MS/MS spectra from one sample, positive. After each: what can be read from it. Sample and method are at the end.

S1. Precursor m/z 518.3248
20-100%: 104.1064 [C5H14NO+], 184.0748 [C12H10NO+], 516.3043, 518.3253 [precursor] | 0-20%: 86.0953, 124.9976, 146.9847, 185.0748, 258.1181, 311.2570 [C19H35O3+], 337.2783, 371.8605, 425.3439, 441.2462, 457.2317, 458.2088, 458.2434, 500.3085, 501.3157, 515.4786, 516.1704
ID: C26H49NO7P+; most likely C26H48NO7P as [M+H]+. No structure assigned. Likely class: Glycerophospholipids. Estimated probability 0.81. Eluted at 462 s.

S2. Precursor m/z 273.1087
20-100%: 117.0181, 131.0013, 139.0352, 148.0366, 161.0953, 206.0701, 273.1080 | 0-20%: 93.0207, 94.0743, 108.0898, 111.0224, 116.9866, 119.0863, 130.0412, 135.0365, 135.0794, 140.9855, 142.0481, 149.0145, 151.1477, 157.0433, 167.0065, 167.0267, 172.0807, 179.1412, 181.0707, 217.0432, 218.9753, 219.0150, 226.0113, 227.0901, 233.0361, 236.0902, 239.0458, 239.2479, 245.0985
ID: Low-mass fragments fit 119.0863 C9H11+. Eluted at 441 s.

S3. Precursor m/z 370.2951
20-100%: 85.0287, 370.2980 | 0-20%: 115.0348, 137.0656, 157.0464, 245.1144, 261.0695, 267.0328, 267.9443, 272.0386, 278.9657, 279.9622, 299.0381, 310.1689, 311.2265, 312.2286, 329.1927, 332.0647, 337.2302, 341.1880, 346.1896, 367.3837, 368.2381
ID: Ion formula probably C21H40NO4+. Eluted at 447 s.

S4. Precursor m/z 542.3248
20-100%: 104.1070 [C5H14NO+], 184.0744, 542.3268 [precursor] | 0-20%: 86.0960, 105.1121, 106.1102, 125.0023, 146.9841, 152.8496, 185.0776, 258.1121 [C15H16NO3+], 481.2315, 482.2432, 524.3175, 525.3084, 540.3109
ID: Likely the lipid LPC 20:5 (C28H48NO7P, [M+H]+). Estimated probability 0.80. Eluted at 459 s.

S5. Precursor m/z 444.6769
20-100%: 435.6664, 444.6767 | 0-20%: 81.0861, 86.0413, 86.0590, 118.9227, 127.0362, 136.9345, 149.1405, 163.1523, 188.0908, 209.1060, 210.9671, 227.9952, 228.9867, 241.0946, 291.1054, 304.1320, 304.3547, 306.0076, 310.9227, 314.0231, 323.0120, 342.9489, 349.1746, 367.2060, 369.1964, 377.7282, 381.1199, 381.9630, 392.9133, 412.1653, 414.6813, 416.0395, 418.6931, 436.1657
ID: Low-mass fragments fit 149.1405 C5H17N4O+, 86.0590 C4H8NO+. Eluted at 457 s.

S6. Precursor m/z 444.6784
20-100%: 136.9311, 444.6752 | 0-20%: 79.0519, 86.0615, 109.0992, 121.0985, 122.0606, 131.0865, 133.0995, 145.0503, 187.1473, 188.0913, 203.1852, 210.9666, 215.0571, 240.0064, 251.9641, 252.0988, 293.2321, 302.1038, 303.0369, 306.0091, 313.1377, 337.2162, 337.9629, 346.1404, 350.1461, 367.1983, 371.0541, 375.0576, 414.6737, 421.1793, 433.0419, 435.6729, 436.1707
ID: Low-mass fragments fit 131.0865 C10H11+, 122.0606 C7H8NO+. Eluted at 456 s.

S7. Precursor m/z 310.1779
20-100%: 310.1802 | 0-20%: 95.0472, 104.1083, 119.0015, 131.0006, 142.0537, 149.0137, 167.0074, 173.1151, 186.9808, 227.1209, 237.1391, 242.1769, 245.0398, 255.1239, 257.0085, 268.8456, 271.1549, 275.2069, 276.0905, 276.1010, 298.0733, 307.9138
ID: Ion formula probably C18H25NNaO2+. Another ion of the same compound would help confirm this. Eluted at 452 s.

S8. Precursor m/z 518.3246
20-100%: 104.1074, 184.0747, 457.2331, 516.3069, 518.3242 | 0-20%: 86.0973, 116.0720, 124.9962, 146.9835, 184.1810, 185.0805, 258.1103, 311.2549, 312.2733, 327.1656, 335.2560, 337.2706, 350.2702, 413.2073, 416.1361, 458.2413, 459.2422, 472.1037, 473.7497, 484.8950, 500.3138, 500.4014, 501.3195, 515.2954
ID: C26H49NO7P+; most likely C26H48NO7P as [M+H]+. No structure assigned. Eluted at 463 s.

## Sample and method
Sample origin: Mus musculus
Instrument: maXis
Material: fetal liver
Treatment: poly I:C, no Streptococcus
Dataset: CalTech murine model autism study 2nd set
